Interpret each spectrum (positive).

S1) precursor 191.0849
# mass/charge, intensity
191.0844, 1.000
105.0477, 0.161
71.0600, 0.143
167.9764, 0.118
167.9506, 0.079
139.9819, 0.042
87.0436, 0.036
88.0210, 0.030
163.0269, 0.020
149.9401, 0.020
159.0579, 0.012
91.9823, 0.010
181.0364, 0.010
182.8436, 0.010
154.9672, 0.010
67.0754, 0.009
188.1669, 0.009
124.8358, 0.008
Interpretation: Likely formula C7H14N2O2S ([M+H]+, ion C7H15N2O2S+). Class: Carboxylic acids and derivatives. A better scan would help confirm this. tR 64 s.
Possible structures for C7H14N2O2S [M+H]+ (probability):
  S-[2-(3-aminopropanoylamino)ethyl] ethanethioate, CC(=O)SCCNC(=O)CCN (0.34)
  CC(=O)NCCC(=O)SCCN (in silico) (0.03)
  something else (0.63)
Annotated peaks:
  71.0600 = C3H7N2+
  87.0436 = C4H7O2+
  88.0210 = C3H6NS+
  105.0477 = C3H9N2S+ (loss of C4H6O2)
  159.0579 = C6H11N2OS+ (loss of CH4O)
  191.0844 = precursor

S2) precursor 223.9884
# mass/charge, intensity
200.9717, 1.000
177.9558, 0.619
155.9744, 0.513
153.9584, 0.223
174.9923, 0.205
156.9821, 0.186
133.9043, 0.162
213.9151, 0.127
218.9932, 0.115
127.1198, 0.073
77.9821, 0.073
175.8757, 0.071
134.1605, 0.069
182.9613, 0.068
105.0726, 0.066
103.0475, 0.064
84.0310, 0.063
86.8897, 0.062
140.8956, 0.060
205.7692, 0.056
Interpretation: Reads as inorganic or metal-containing ion. tR 56 s.

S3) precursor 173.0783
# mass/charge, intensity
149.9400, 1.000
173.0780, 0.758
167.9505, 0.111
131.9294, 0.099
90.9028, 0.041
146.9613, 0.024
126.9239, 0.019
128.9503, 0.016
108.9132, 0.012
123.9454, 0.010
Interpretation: Ion formula probably C6H14NaO4+. Some main peaks are unassigned, so the spectrum may be mixed. tR 38 s.

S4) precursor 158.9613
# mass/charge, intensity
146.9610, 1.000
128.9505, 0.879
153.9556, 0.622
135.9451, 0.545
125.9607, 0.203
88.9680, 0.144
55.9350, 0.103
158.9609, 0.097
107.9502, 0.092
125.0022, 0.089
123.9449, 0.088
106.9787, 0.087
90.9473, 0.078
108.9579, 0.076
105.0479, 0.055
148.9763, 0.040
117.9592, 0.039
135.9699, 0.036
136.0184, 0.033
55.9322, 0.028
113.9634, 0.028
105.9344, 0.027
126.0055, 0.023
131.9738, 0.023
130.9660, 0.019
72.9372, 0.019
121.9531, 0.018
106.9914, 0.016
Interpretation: Reads as inorganic or metal-containing ion. tR 62 s.

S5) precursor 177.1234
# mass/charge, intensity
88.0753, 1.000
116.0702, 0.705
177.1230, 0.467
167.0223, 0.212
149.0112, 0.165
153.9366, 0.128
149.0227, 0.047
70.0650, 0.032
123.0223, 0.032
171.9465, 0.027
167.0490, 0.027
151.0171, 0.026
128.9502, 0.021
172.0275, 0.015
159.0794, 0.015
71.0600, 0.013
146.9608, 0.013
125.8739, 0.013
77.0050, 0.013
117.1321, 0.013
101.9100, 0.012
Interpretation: Ion formula probably C7H17N2O3+. Another ion of the same compound would help confirm this. tR 50 s.
Annotated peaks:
  88.0753 = C4H10NO+ (loss of C3H7NO2)
  116.0702 = C5H10NO2+ (loss of C2H7NO)
  177.1230 = precursor

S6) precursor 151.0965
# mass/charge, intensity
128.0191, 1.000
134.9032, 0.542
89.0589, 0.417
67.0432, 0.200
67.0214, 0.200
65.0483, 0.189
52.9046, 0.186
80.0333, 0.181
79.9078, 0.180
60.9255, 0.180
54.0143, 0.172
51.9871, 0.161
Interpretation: Likely formula C6H14O4 ([M+H]+, ion C6H15O4+). tR 61 s.

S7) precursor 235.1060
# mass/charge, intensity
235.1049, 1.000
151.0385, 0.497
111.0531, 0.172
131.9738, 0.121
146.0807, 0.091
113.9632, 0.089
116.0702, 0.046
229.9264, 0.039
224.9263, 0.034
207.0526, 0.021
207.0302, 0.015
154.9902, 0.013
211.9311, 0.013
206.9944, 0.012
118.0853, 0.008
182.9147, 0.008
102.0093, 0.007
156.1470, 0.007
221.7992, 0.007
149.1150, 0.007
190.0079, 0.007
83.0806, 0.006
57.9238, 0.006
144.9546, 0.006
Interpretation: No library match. No confident formula. tR 51 s.

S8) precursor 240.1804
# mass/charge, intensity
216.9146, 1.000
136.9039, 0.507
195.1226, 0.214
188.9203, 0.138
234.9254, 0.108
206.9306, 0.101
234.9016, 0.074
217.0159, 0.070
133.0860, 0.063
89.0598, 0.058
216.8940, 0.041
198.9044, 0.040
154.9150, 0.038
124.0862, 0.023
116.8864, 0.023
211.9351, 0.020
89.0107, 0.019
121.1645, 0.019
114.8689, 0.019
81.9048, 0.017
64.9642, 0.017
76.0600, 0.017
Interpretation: Composition C10H26NO5+; not identified further. A better scan would help confirm this. Some main peaks are unassigned, so the spectrum may be mixed. tR 94 s.

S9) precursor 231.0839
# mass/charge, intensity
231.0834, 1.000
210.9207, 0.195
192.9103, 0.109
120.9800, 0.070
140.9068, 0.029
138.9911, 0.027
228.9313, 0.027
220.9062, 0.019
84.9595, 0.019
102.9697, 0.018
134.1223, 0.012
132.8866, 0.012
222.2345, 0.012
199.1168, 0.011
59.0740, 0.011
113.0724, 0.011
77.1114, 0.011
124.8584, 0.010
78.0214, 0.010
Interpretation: Reads as inorganic or metal-containing ion. tR 75 s.

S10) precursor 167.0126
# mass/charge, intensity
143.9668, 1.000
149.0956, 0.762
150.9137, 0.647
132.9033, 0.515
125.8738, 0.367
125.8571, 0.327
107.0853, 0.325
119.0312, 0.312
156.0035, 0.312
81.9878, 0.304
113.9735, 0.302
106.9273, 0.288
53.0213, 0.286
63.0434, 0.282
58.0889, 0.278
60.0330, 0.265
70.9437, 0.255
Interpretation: Reads as inorganic or metal-containing ion. A better scan would help confirm this. tR 87 s.

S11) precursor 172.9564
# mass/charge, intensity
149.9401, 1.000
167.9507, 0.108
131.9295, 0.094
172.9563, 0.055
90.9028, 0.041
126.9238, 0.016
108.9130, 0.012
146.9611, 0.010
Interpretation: Reads as inorganic or metal-containing ion. tR 67 s.

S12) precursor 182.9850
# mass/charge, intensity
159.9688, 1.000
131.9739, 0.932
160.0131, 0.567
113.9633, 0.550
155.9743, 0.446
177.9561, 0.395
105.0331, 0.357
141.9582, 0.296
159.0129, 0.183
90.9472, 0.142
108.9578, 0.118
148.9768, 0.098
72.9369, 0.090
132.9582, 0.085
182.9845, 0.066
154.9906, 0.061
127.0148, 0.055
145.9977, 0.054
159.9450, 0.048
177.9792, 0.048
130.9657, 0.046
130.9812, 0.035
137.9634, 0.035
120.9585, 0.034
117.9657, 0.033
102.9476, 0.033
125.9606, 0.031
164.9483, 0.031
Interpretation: Reads as inorganic or metal-containing ion. tR 44 s.

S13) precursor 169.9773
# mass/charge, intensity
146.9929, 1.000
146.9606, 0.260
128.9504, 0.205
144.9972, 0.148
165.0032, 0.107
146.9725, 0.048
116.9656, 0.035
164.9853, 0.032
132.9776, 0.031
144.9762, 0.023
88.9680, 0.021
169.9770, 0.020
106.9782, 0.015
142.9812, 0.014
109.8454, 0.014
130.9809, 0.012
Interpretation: Reads as inorganic or metal-containing ion. A better scan would help confirm this. tR 43 s.

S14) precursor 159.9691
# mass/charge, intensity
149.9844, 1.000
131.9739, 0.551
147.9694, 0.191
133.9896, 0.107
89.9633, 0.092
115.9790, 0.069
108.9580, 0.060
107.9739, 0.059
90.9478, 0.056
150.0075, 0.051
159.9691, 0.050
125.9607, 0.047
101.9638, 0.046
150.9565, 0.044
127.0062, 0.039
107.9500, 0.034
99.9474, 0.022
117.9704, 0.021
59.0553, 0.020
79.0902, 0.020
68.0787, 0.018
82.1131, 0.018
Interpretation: Reads as inorganic or metal-containing ion. tR 47 s.

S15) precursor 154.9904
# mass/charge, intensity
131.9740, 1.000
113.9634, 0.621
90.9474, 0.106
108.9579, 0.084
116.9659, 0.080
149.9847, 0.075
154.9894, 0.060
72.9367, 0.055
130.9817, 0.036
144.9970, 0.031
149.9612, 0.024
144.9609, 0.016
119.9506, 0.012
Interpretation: Reads as inorganic or metal-containing ion. tR 54 s.

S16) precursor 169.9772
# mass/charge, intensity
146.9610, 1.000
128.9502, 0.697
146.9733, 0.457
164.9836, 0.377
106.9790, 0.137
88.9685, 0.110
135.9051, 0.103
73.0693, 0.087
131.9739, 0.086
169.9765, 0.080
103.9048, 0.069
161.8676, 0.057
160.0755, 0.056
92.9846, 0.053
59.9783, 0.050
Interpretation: Reads as inorganic or metal-containing ion. tR 100 s.

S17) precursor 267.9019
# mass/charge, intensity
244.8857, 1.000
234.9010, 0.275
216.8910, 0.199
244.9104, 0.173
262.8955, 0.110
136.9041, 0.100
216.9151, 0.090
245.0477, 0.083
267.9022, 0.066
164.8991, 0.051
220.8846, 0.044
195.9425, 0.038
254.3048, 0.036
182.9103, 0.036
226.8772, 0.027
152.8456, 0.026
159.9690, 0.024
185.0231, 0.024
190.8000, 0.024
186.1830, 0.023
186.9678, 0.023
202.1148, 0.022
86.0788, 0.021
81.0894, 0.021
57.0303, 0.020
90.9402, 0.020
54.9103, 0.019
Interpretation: Reads as inorganic or metal-containing ion. tR 76 s.

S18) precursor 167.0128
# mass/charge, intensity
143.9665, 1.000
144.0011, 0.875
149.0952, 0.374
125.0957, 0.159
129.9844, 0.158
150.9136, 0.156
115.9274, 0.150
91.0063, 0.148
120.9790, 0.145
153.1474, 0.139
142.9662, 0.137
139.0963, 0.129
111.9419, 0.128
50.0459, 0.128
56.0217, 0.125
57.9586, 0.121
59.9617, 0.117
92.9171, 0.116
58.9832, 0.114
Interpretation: Reads as inorganic or metal-containing ion. A better scan would help confirm this. tR 61 s.

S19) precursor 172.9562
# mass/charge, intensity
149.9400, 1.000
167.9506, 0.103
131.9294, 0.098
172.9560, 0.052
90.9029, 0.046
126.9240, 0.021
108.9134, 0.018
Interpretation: Reads as inorganic or metal-containing ion. tR 95 s.

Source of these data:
Mass spectrometer: LTQ Orbitrap Elite
Sample: run type: blank; method: LC-MS/MS positive mode, LTQ Orbitrap Elite
Project: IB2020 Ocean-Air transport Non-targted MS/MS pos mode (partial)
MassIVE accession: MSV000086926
